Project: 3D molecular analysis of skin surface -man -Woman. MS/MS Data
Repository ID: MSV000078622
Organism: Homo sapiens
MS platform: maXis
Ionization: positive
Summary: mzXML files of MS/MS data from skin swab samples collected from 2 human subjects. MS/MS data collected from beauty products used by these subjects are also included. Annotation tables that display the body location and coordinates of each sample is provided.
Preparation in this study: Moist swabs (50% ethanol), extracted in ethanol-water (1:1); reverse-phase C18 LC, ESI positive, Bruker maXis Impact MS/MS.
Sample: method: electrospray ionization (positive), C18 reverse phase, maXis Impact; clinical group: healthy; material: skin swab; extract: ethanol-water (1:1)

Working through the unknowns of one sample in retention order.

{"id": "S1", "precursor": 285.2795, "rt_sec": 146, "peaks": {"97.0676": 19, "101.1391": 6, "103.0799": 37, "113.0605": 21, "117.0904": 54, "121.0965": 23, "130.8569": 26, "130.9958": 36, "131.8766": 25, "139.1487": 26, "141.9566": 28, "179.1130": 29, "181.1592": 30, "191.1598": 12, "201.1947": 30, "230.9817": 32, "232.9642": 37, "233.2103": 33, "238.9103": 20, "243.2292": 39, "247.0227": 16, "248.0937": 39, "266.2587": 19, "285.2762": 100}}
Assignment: Best ion formula, uncertain: C18H37O2+. Much of the strong signal is not assigned to this ion.

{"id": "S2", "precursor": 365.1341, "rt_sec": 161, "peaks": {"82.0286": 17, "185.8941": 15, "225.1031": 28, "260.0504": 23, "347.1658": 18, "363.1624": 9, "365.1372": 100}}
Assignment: Ion formula C20H22NaO5+; adduct and structure open. Another ion of the same compound would help confirm this. Much of the strong signal is not assigned to this ion.

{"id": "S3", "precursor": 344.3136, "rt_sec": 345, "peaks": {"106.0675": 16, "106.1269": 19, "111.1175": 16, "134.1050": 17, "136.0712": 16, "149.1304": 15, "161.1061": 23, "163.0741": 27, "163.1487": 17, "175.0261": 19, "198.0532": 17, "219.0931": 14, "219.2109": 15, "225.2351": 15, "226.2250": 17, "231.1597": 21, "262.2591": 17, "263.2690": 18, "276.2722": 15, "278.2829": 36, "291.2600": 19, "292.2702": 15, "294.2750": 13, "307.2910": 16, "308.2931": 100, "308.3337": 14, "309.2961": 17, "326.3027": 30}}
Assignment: Best ion formula, uncertain: C20H42NO3+. This scan alone may not settle the call. Much of the strong signal is not assigned to this ion.

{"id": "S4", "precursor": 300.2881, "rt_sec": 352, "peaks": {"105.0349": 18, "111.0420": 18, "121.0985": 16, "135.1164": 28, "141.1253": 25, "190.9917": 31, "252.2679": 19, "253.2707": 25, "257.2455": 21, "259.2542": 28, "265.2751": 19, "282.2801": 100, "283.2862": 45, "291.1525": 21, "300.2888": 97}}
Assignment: Likely formula C18H37NO2 ([M+H]+, ion C18H38NO2+).
Peak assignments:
  m/z 135.1164 C10H15+
  m/z 252.2679 C17H34N+
  m/z 257.2455 C16H33O2+
  m/z 282.2801 C18H36NO+
  m/z 300.2888 C18H38NO2+ precursor

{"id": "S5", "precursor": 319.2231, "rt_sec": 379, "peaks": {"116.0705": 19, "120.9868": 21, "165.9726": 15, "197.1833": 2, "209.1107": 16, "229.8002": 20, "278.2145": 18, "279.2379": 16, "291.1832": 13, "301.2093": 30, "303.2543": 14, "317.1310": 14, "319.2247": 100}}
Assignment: Best ion formula, uncertain: C18H32NaO3+. Another ion of the same compound would help confirm this.

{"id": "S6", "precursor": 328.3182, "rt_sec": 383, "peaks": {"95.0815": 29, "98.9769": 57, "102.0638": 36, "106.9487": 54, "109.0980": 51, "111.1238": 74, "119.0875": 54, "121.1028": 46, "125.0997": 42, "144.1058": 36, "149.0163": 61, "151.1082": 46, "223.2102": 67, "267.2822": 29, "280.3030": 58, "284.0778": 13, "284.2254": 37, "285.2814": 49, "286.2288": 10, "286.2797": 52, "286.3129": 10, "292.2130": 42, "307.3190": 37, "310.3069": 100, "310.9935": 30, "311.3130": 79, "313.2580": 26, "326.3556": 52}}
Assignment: Best ion formula, uncertain: C20H42NO2+. This scan alone may not settle the call. Much of the strong signal is not assigned to this ion.

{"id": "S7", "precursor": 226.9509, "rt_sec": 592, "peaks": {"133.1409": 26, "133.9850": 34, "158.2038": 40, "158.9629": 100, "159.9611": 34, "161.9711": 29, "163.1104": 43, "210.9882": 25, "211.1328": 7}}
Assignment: Reads as inorganic or metal-containing ion. This scan alone may not settle the call.

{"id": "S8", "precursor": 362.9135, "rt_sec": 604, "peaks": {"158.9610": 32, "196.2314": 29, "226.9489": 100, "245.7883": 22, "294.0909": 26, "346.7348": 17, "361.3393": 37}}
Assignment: Reads as inorganic or metal-containing ion. This scan alone may not settle the call.

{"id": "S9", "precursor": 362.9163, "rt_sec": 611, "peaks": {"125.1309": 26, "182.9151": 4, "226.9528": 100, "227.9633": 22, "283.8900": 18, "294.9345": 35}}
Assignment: Reads as inorganic or metal-containing ion.
